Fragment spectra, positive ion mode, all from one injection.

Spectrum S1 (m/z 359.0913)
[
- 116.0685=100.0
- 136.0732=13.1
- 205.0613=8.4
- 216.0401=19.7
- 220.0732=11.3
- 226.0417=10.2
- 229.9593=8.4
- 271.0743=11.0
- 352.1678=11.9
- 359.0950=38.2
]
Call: Ion formula probably C14H19N2O7S+. This scan alone may not settle the call. Elutes at 0.7 min.

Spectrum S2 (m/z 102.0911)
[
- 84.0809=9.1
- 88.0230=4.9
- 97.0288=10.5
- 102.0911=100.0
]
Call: Ion formula probably C5H12NO+. Elutes at 0.8 min.

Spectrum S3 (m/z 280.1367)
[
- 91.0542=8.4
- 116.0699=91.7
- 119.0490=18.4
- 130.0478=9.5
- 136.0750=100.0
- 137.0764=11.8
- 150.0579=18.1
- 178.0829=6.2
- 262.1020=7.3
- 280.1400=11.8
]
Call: Formula candidates: C15H22NO2S+ (score 0.63, explains 64%). If right, neutral C15H21NO2S, [M+H]+. Under C15H22NO2S+: fragments: 150.0579 C5H12NO2S+, 136.0750 C8H10NO+, 119.0490 C8H7O+, 116.0699 C5H10NO2+, 91.0542 C7H7+. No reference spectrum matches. Elutes at 0.8 min.

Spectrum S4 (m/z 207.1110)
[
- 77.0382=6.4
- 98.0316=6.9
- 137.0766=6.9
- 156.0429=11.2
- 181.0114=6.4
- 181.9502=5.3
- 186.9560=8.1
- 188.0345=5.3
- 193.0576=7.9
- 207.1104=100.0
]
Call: Ion formula probably C9H16N2NaO2+. This ion alone may not settle the call. Elutes at 0.8 min.

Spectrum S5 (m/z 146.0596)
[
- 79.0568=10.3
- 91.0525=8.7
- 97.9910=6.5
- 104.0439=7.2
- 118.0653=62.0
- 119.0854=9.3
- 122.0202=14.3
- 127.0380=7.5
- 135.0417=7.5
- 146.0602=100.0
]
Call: Composition C9H8NO+; not identified further. This scan alone may not settle the call. Elutes at 1.0 min.

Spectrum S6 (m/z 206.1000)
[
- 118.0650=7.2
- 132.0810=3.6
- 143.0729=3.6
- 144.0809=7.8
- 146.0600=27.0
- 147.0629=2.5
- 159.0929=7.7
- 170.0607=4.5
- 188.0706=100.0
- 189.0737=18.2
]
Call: Fragments with one fitting formula: 144.0809 C10H10N+, 118.0650 C8H8N+. No formula scored well. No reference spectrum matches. Elutes at 1.0 min.

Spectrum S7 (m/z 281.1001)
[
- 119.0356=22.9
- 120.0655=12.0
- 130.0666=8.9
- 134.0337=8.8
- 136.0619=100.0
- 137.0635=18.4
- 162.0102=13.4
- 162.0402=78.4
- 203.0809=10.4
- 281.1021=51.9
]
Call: [M+H]+ of C10H12N6O4, probably 3-hydroxy-2-(7H-purin-6-ylcarbamoylamino)butanoic acid, CC(O)C(NC(=O)Nc1ncnc2nc[nH]c12)C(=O)O. Elutes at 1.0 min.
Peaks:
  119.0356: C5H3N4+ from *c1ncnc2nc[nH]c12
  120.0655: C4H10NO3+ from *NC(C(=O)O)C(C)O
  162.0402: C6H4N5O+ from *C(=O)Nc1ncnc2nc[nH]c12
  281.1021: C10H13N6O4+ precursor
Possible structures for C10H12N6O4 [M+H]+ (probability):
  3-hydroxy-2-(7H-purin-6-ylcarbamoylamino)butanoic acid, CC(O)C(NC(=O)Nc1ncnc2nc[nH]c12)C(=O)O: 72%
  CC(O)C(NC(=O)Nc1ncnc2[nH]ncc12)C(=O)O: 4%
  not listed: 24%

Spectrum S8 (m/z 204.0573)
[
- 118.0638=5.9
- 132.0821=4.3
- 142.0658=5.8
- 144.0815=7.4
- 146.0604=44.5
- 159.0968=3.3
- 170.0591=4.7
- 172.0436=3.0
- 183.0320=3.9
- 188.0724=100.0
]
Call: Fragments with one fitting formula: 144.0815 C10H10N+, 142.0658 C10H8N+. No formula scored well. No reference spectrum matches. Elutes at 1.1 min.

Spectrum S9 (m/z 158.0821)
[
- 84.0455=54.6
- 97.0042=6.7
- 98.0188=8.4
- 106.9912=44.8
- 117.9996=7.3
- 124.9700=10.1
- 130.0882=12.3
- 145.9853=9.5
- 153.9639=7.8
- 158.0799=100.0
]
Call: Precursor loses CO to 130.0882. Fragments with one fitting formula: 84.0455 C4H6NO+. Commonly read as 84.0455 (glutamate or glutamine fragment), though other structures fit. No formula scored well. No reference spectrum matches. Elutes at 1.1 min.

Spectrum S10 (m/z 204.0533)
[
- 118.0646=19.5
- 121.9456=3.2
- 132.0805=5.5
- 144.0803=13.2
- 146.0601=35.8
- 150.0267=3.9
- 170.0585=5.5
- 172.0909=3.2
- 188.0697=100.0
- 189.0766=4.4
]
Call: Reads as calcium adduct ion (CaC6H14NO4+). Elutes at 1.1 min.

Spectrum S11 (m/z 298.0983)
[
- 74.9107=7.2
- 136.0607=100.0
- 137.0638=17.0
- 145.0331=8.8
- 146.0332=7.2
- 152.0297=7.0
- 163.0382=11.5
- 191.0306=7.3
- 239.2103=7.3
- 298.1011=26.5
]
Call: Composition C11H16N5O3S+; not identified further. Elutes at 1.1 min.

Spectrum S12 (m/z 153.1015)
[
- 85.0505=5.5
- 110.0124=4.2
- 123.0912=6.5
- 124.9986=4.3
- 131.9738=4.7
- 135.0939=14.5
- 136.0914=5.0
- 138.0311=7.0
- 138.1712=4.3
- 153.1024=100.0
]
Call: Ion formula probably C8H13N2O+. This scan alone may not settle the call. Elutes at 1.2 min.

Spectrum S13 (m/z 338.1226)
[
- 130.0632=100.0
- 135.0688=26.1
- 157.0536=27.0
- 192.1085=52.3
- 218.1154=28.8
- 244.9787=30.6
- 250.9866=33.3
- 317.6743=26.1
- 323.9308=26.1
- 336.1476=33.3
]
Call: Ion formula probably C16H20NO7+. This scan alone may not settle the call. Elutes at 1.2 min.

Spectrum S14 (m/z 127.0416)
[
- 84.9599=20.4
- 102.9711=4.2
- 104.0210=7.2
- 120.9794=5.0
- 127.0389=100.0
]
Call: Likely inorganic or metal-containing ion. Elutes at 1.2 min.

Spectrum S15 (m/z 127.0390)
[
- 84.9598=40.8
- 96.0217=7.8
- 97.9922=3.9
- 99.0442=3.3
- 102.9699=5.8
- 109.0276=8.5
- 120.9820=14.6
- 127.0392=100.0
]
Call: Likely inorganic or metal-containing ion. Elutes at 1.3 min.

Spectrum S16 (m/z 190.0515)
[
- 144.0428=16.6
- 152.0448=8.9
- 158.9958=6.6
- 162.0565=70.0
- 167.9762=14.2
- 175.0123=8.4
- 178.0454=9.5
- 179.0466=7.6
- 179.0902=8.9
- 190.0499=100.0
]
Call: Composition C10H8NO3+; not identified further. This scan alone may not settle the call. Elutes at 1.4 min.

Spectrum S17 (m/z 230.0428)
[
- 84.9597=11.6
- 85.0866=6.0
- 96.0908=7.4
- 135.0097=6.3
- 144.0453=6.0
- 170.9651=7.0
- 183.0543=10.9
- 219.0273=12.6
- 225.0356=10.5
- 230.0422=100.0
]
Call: Ion formula probably C10H9NNaO4+. This ion alone may not settle the call. Elutes at 1.6 min.

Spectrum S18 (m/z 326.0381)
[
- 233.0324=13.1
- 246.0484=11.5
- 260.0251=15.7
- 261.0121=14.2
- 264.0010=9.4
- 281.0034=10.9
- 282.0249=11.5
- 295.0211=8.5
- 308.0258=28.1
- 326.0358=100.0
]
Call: [M+H]+ of C11H11N5O3S2, probably Urothion, CSc1c(C(O)CO)sc2nc3nc(N)[nH]c(=O)c3nc12. This scan alone may not settle the call. Elutes at 1.6 min.
Peaks:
  260.0251: C10H6N5O2S+ (CH6OS lost)
  261.0121: C7H9N4O3S2+ (C4H3N lost)
  264.0010: C9H6N5OS2+ from *c1sc2nc3nc(N)[nH]c(=O)c3nc2c1SC
  308.0258: C11H10N5O2S2+ (H2O lost)
  326.0358: C11H12N5O3S2+ precursor
Possible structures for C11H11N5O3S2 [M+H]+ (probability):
  Urothion, CSc1c(C(O)CO)sc2nc3nc(N)[nH]c(=O)c3nc12: 78%
  not listed: 22%

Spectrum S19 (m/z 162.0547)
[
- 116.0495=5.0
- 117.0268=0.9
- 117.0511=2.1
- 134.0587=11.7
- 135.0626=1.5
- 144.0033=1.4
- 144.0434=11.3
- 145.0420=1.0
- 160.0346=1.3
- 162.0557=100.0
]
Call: Composition C9H8NO2+; not identified further. This scan alone may not settle the call. Elutes at 1.6 min.

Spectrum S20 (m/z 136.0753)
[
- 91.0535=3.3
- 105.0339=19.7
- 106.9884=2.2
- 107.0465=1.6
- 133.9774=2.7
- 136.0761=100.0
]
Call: Ion formula probably C8H10NO+. May be an in-source fragment. Elutes at 1.7 min.
Peaks:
  91.0535: C7H7+ (CH3NO lost)
  105.0339: C7H5O+ (CH5N lost)
  136.0761: C8H10NO+ precursor

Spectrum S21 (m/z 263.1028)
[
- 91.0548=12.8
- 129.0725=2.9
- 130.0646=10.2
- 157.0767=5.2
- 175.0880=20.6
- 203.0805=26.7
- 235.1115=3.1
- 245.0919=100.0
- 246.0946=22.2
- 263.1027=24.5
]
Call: Tentatively O=C(O)CC1NC(=O)C(Cc2ccccc2)NC1=O or a related isomer (C13H14N2O4, [M+H]+). Likely class: Carboxylic acids and derivatives. Elutes at 1.8 min.
Peaks:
  91.0548: C7H7+ (C6H8N2O4 lost)
  130.0646: C9H8N+ (C4H7NO4 lost)
  157.0767: C10H9N2+ (C3H6O4 lost)
  175.0880: C10H11N2O+ (C3H4O3 lost)
  203.0805: C11H11N2O2+ (C2H4O2 lost)
  245.0919: C13H13N2O3+ (H2O lost)
  263.1027: C13H15N2O4+ precursor
Possible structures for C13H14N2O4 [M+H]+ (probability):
  O=C(O)CC1NC(=O)C(Cc2ccccc2)NC1=O: 63%
  not listed: 37%

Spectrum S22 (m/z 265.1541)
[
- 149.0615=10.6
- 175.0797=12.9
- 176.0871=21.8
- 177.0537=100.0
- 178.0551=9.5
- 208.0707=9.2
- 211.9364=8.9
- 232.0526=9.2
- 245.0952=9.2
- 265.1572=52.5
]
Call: Ion formula probably C14H21N2O3+. Elutes at 1.9 min.
Peaks:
  177.0537: C10H9O3+ (C4H12N2 lost)
  265.1572: C14H21N2O3+ precursor

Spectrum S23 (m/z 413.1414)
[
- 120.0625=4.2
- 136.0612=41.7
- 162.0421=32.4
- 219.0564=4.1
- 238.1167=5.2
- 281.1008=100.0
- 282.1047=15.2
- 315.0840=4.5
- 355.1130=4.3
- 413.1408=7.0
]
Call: [M+H]+ of C15H20N6O8, probably N6-Threonylcarbamoyladenosine, CC(O)C(NC(=O)Nc1ncnc2c1ncn2C1OC(CO)C(O)C1O)C(=O)O. Likely class: Purine nucleosides. Elutes at 1.9 min.
Peaks:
  162.0421: C6H4N5O+
  281.1008: C10H13N6O4+ from *n1cnc2c(NC(=O)NC(C(=O)O)C(C)O)ncnc21
  413.1408: C15H21N6O8+ precursor
Possible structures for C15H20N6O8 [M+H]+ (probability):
  N6-Threonylcarbamoyladenosine, CC(O)C(NC(=O)Nc1ncnc2c1ncn2C1OC(CO)C(O)C1O)C(=O)O: 75%
  CC(O)C(NC(=O)N(c1ncnc2nc[nH]c12)C1OC(CO)C(O)C1O)C(=O)O: 5%
  CC(O)C(NC(=O)Nc1ncnc2nc[nH]c12)C(=O)OC1OC(CO)C(O)C1O: 3%
  not listed: 17%

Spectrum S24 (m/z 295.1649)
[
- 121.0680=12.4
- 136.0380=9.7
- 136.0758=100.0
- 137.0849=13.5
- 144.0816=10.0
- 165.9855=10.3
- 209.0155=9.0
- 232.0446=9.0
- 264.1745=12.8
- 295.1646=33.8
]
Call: Tentatively H-Tyr-Ile-OH, CCC(C)C(NC(=O)C(N)Cc1ccc(O)cc1)C(=O)O or a related isomer (C15H22N2O4, [M+H]+). Likely class: Carboxylic acids and derivatives. Elutes at 1.9 min.
Peaks:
  136.0758: C8H10NO+ (C7H13NO3 lost)
  144.0816: C10H10N+ (C5H13NO4 lost)
  295.1646: C15H23N2O4+ precursor

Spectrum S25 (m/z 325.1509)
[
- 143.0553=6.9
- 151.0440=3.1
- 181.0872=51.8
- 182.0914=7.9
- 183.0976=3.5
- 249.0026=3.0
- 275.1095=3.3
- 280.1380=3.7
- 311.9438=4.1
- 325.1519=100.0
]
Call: Ion formula probably C14H21N4O5+. This scan alone may not settle the call. Elutes at 2.0 min.
Peaks:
  181.0872: C10H13O3+ (C4H8N4O2 lost)

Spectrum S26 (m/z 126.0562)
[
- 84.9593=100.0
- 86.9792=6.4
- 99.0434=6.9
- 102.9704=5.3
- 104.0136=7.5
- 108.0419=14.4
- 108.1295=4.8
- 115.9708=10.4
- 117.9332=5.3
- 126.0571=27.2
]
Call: Ion formula probably C6H8NO2+. This scan alone may not settle the call. Some main peaks are unassigned, so the spectrum may be mixed. Elutes at 2.0 min.

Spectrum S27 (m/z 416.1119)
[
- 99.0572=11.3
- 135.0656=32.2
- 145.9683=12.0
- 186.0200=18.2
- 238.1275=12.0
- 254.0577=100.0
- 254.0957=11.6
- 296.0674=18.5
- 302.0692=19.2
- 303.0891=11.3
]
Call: [M+H]+ of C16H21N3O8S, probably Cc1cc(NS(=O)(=O)c2ccc(NC3OC(CO)C(O)C(O)C3O)cc2)no1. Likely class: Benzene and substituted derivatives. Elutes at 2.1 min.
Peaks:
  135.0656: C5H11O4+
  254.0957: C11H16N3O2S+ (C5H6O6 lost)
  296.0674: C15H10N3O4+ (CH12O4S lost)
  302.0692: C12H16NO6S+ (C4H6N2O2 lost)
  303.0891: C13H19O6S+ (C3H3N3O2 lost)
Possible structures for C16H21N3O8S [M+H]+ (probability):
  Cc1cc(NS(=O)(=O)c2ccc(NC3OC(CO)C(O)C(O)C3O)cc2)no1: 73%
  not listed: 27%

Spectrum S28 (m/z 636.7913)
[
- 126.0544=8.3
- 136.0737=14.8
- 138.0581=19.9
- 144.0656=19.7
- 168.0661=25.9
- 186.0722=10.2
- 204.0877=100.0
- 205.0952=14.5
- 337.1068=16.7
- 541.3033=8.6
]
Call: Fragments with one fitting formula: 144.0656 C6H10NO3+. No formula scored well. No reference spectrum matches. Elutes at 2.1 min.

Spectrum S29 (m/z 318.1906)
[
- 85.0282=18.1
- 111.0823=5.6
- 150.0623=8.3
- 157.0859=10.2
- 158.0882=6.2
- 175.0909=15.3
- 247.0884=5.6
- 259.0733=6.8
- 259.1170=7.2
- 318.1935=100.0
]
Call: Ion formula probably C15H28NO6+. This scan alone may not settle the call. Elutes at 2.1 min.

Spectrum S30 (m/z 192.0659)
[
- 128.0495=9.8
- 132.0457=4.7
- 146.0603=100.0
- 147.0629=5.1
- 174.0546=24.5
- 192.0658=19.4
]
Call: [M+H]+ of C10H9NO3, probably (2-oxo-2,3-dihydro-1H-indol-3-yl)acetic acid, O=C(O)CC1C(O)=Nc2ccccc21. Likely class: Indoles and derivatives. Elutes at 2.2 min.
Peaks:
  128.0495: C9H6N+ (CH2O2 + H2O lost)
  132.0457: C8H6NO+ from *C1C(O)=Nc2ccccc21
  146.0603: C9H8NO+ (CH2O2 lost)
  174.0546: C10H8NO2+ (H2O lost)
  192.0658: C10H10NO3+ precursor
Possible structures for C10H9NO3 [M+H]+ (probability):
  (2-oxo-2,3-dihydro-1H-indol-3-yl)acetic acid, O=C(O)CC1C(O)=Nc2ccccc21: 78%
  4-hydroxy-1,2-dihydroquinoline-2-carboxylic acid, O=C(O)C1C=C(O)c2ccccc2N1: 3%
  not listed: 19%

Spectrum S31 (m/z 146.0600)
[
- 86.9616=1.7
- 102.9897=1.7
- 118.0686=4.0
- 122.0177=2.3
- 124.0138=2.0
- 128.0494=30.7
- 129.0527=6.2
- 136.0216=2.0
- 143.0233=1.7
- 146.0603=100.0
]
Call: Composition C9H8NO+; not identified further. This scan alone may not settle the call. Elutes at 2.2 min.
Peaks:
  128.0494: C9H6N+ (H2O lost)
  146.0603: C9H8NO+ precursor

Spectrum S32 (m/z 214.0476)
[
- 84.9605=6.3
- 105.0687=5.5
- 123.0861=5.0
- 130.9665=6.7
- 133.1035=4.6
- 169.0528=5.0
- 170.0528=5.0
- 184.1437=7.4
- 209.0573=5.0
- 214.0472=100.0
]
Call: Ion formula probably C10H9NNaO3+. This ion alone may not settle the call. Elutes at 2.2 min.

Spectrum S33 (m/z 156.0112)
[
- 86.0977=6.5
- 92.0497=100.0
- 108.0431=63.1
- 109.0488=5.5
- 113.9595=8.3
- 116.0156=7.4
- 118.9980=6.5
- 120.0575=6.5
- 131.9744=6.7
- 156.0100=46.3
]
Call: [M+H-H2O]+ of C6H7NO3S, probably Sulfanilic acid, Nc1ccc(S(=O)(=O)O)cc1. This scan alone may not settle the call. Elutes at 2.2 min.
Peaks:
  92.0497: C6H6N+ from *c1ccc(N)cc1
  156.0100: C6H6NO2S+ precursor
Possible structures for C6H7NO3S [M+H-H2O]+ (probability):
  Sulfanilic acid, Nc1ccc(S(=O)(=O)O)cc1: 70%
  Aniline-2-sulfonic acid, Nc1ccccc1S(=O)(=O)O: 3%
  not listed: 27%

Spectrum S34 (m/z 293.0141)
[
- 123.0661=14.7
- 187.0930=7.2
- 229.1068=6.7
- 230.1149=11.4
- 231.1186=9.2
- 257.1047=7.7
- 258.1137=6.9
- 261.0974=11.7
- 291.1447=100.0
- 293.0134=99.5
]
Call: Ion formula probably C9H10N4NaO2S2+. This scan alone may not settle the call. Elutes at 2.3 min.

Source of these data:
Organism or sample type: Homo sapiens
MS platform: impact
Sample: time: day 0; clinical group: healthy; method: C18 reverse phase, ESI positive, Maxis Impact HD; extract: ethanol-water (9:1); material: feces
Study: Malawi Legume Study
Keywords: Stool, metabolomics
